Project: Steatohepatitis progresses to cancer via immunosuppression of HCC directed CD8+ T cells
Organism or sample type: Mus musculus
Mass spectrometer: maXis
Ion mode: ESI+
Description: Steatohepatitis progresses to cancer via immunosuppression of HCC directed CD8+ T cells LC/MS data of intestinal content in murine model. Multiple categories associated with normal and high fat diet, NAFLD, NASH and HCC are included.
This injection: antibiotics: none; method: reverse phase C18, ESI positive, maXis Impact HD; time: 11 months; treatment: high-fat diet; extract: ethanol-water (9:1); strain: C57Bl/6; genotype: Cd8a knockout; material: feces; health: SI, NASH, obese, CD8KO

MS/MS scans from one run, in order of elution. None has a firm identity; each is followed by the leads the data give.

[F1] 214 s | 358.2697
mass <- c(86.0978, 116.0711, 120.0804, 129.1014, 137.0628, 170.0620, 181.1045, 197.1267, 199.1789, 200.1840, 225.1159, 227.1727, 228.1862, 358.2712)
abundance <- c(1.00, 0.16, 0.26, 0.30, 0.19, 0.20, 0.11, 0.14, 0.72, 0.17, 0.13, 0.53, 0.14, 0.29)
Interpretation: The ion is C18H36N3O4+. This scan alone may not settle the call.

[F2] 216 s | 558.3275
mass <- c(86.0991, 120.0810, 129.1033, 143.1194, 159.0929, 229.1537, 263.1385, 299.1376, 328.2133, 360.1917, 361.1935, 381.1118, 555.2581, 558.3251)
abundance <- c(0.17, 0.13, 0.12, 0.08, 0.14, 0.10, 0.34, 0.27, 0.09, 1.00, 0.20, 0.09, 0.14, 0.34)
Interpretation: Tentatively CC(C)C(N)C(=O)NC(C(=O)N1CCCC1C(=O)N1CCCC1C(=O)NC(Cc1ccccc1)C(=O)O)C(C)C or a related isomer (C29H43N5O6, [M+H]+). Likely class: Polypeptides. This scan alone may not settle the call.
Candidates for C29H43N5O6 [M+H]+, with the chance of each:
  69% CC(C)C(N)C(=O)NC(C(=O)N1CCCC1C(=O)N1CCCC1C(=O)NC(Cc1ccccc1)C(=O)O)C(C)C
  31% not listed
Assigned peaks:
  558.3251 = precursor
  360.1917 = C19H26N3O4+
  159.0929 = C10H11N2+
  143.1194 = C7H15N2O+
  129.1033 = C6H13N2O+
  120.0810 = C8H10N+

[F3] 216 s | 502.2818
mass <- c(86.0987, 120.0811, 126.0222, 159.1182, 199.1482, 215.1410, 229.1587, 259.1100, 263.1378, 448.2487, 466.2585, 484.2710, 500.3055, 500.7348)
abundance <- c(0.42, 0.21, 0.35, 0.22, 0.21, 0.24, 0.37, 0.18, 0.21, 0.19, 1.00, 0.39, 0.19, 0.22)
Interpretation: Ion formula probably C25H44NO7S+. This scan alone may not settle the call.

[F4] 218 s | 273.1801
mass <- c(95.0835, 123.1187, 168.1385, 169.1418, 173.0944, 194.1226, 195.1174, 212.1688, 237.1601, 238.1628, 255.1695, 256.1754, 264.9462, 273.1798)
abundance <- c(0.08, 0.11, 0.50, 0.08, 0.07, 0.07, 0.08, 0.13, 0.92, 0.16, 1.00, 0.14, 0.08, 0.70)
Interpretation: Neutral losses: H2O to 255.1695, 2 H2O to 237.1601.

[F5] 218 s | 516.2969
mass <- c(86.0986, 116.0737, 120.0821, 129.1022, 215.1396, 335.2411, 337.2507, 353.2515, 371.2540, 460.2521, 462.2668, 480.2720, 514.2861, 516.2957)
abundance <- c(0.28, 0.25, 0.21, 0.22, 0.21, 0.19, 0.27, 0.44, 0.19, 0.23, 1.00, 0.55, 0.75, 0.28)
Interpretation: Ion formula probably C26H46NO7S+.

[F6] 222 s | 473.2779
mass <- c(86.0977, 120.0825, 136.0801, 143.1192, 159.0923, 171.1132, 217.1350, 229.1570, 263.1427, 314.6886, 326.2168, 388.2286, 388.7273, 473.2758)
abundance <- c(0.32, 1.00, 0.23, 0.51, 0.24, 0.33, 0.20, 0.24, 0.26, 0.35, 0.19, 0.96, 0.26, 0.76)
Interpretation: Low-mass fragments fit 159.0923 C10H11N2+, 143.1192 C7H15N2O+, 86.0977 C5H12N+.

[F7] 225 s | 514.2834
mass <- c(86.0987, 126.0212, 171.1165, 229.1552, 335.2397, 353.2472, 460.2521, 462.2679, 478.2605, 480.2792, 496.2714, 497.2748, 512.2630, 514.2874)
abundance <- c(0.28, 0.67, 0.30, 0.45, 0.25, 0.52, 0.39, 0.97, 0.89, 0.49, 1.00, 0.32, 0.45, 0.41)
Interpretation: Ion formula probably C26H44NO7S+. This ion alone may not settle the call.

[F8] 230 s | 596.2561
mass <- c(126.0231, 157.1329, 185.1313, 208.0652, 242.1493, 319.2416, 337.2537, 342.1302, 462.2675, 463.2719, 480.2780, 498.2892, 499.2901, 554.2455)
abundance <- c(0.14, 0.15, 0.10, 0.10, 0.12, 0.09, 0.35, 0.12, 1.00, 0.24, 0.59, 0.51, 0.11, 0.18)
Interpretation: Tentatively 3-Sulfocholyltaurine, CC(CCC(=O)NCCS(=O)(=O)O)C1CCC2C3C(O)CC4CC(OS(=O)(=O)O)CCC4(C)C3CC(O)C12C or a related isomer (C26H45NO10S2, [M+H]+).
Candidates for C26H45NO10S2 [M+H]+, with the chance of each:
  32% 3-Sulfocholyltaurine, CC(CCC(=O)NCCS(=O)(=O)O)C1CCC2C3C(O)CC4CC(OS(=O)(=O)O)CCC4(C)C3CC(O)C12C
  7% CC(CCC(=O)NCCS(=O)(=O)O)C1CCC2C3C(OS(=O)(=O)O)CC4CC(O)CCC4(C)C3CC(O)C12C
  3% CC(CCC(=O)NCCS(=O)(=O)O)C1CCC2C3C(OS(=O)(=O)O)C(O)C4CC(O)CCC4(C)C3CCC12C
  58% not listed
Assigned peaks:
  554.2455 = C24H44NO9S2+ (C2H2O lost)
  498.2892 = C26H44NO6S+ (H2O4S lost)
  337.2537 = C24H33O+
  319.2416 = C24H31+
  208.0652 = C7H14NO4S+
  126.0231 = C2H8NO3S+

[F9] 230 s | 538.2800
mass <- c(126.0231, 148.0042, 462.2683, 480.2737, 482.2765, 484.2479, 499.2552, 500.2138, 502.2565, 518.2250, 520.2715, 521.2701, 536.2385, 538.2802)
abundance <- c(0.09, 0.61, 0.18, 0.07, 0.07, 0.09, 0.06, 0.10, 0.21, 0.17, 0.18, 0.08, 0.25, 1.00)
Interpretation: Likely formula C26H45NO7S ([M+Na]+, ion C26H45NNaO7S+). This scan alone may not settle the call.
Assigned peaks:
  538.2802 = precursor
  520.2715 = C26H43NNaO6S+ (H2O lost)
  126.0231 = C2H8NO3S+

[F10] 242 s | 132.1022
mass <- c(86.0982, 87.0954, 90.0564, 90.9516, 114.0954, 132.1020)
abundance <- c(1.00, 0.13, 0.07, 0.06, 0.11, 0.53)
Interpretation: The ion is C6H14NO2+. This scan alone may not settle the call.

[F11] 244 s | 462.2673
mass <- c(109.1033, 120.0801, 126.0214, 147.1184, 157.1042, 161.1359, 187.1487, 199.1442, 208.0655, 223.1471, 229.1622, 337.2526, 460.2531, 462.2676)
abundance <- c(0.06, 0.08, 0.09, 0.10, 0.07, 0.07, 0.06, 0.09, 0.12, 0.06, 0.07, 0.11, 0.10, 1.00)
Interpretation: Ion formula probably C26H40NO4S+. This scan alone may not settle the call.

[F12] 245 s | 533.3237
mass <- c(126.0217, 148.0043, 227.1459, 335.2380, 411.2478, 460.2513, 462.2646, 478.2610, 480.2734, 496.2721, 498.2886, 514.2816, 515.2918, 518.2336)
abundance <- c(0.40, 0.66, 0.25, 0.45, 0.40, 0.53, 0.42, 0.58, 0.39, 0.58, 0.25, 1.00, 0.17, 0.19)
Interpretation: Ion formula probably C26H49N2O7S+.
Assigned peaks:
  515.2918 = C26H45NO7S+•
  498.2886 = C26H44NO6S+ (H2O + NH3 lost)
  460.2513 = C23H40O7S+•

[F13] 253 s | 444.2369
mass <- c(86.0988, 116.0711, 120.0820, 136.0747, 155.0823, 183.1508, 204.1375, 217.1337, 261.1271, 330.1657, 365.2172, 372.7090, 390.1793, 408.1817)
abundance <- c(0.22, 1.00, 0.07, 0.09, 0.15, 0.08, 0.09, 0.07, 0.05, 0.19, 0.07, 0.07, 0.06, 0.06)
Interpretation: Ion formula probably C25H34NO6+. This scan alone may not settle the call.
Assigned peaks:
  120.0820 = C8H10N+
  116.0711 = C5H10NO2+

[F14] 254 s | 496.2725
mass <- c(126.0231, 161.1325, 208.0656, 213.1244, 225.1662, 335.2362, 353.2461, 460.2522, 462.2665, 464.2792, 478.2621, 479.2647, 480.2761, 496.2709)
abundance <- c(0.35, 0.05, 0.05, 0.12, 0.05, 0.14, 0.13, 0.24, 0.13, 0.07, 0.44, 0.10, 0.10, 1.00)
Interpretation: Neutral losses: H2O to 478.2621, 2 H2O to 460.2522. Low-mass fragments fit 161.1325 C12H17+.

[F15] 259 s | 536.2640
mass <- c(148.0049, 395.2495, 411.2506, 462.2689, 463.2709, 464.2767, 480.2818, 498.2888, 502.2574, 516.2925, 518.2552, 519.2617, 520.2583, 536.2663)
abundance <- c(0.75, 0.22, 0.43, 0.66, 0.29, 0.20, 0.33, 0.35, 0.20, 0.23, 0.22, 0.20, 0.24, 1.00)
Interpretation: Likely formula C26H43NO7S ([M+Na]+, ion C26H43NNaO7S+). Likely class: Steroids and steroid derivatives.
Assigned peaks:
  519.2617 = C26H42NNaO6S+•
  518.2552 = C26H41NNaO6S+ (H2O lost)
  411.2506 = C24H36NaO4+
  395.2495 = C19H39O6S+
  148.0049 = C2H7NNaO3S+

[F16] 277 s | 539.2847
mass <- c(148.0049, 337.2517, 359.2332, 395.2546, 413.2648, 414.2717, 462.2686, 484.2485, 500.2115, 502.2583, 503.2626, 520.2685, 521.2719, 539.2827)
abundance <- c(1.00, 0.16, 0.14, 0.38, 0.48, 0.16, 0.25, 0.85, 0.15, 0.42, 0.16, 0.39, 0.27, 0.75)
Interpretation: The ion is C26H45NNaO7S+. What was isolated is the M+1 isotope of that ion.

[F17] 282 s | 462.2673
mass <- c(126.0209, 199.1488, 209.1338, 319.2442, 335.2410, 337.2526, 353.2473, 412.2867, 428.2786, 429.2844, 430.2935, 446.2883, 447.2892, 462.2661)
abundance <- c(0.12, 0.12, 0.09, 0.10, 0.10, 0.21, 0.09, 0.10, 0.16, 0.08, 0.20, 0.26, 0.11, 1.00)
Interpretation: Ion formula probably C26H40NO4S+.

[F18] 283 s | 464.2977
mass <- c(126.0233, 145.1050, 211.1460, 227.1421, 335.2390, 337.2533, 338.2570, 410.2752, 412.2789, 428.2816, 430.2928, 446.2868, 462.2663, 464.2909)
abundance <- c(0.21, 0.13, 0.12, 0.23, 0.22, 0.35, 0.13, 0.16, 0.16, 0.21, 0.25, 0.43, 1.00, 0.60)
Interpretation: Not annotated.

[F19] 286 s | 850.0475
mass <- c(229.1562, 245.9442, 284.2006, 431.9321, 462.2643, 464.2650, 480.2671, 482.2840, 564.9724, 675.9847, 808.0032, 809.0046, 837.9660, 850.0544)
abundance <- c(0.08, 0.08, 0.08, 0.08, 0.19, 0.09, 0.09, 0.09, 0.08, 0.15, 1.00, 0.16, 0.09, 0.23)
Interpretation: Neutral losses: C3H6 to 808.0032.

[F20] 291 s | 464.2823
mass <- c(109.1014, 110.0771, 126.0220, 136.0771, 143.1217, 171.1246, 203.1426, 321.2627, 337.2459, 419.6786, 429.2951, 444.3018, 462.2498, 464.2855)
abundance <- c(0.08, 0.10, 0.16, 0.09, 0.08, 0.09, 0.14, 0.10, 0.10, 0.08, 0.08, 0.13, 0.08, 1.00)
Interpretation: Ion formula probably C26H42NO4S+.

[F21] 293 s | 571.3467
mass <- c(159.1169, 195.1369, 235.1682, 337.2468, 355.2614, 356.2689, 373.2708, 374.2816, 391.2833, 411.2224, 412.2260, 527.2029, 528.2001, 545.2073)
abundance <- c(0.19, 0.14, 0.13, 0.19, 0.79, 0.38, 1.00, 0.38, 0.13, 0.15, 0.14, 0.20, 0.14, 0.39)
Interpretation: The ion is C30H51O10+.

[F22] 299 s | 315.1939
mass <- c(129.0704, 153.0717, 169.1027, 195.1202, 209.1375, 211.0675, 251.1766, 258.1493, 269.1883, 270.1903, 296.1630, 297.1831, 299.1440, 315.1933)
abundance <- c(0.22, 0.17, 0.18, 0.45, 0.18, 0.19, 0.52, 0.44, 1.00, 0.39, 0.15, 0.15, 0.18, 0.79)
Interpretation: Unassigned.

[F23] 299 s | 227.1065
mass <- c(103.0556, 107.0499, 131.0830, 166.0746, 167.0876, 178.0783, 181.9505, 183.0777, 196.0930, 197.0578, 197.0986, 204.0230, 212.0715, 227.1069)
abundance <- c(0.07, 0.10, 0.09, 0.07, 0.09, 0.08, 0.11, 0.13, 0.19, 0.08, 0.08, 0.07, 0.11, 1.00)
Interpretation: Ion formula probably C15H15O2+. The call may need more than this one scan.

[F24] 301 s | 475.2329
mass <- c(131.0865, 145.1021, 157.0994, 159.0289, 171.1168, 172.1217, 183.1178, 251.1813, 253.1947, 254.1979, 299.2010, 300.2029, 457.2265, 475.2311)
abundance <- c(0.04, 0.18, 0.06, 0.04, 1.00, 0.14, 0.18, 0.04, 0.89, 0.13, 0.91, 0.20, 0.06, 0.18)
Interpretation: Likely formula C26H34O8 ([M+H]+, ion C26H35O8+).
Assigned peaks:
  475.2311 = precursor
  457.2265 = C26H33O7+ (H2O lost)
  299.2010 = C20H27O2+
  253.1947 = C19H25+
  183.1178 = C14H15+
  171.1168 = C13H15+
  159.0289 = C6H7O5+
  145.1021 = C11H13+
  131.0865 = C10H11+

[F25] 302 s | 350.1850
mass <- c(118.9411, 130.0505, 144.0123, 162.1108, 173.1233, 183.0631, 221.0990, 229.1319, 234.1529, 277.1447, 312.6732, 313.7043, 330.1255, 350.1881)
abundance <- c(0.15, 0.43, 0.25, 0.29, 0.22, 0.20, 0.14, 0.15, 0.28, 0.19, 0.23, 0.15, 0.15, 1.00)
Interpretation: Low-mass fragments fit 130.0505 C5H8NO3+.

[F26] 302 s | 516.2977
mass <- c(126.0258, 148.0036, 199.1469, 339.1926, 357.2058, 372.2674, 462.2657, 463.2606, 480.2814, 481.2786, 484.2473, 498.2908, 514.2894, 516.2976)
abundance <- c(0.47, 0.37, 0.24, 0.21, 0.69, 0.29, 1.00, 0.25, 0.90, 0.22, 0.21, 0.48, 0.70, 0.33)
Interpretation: The ion is C26H46NO7S+.

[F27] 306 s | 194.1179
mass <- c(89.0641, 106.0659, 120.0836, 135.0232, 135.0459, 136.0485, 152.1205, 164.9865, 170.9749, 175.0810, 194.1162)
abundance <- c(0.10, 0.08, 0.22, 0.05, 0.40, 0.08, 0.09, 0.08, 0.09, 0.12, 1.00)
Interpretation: Neutral losses: C3H9N to 135.0459. Low-mass fragments fit 106.0659 C7H8N+.

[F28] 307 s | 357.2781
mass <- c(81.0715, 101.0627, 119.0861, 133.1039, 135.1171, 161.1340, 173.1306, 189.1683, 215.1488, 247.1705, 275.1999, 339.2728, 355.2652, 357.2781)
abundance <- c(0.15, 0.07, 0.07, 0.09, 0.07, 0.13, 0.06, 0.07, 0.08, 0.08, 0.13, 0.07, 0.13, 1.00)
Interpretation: The ion is C24H37O2+.

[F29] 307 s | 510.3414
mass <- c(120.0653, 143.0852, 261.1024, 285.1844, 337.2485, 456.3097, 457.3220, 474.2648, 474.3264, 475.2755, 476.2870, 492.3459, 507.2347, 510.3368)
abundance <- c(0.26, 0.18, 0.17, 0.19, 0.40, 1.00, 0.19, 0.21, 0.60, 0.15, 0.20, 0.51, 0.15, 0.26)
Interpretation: Tentatively Thr-CA, CC(O)C(NC(=O)CCC(C)C1CCC2C3C(O)CC4CC(O)CCC4(C)C3CC(O)C12C)C(=O)O or a related isomer (C28H47NO7, [M+H]+).
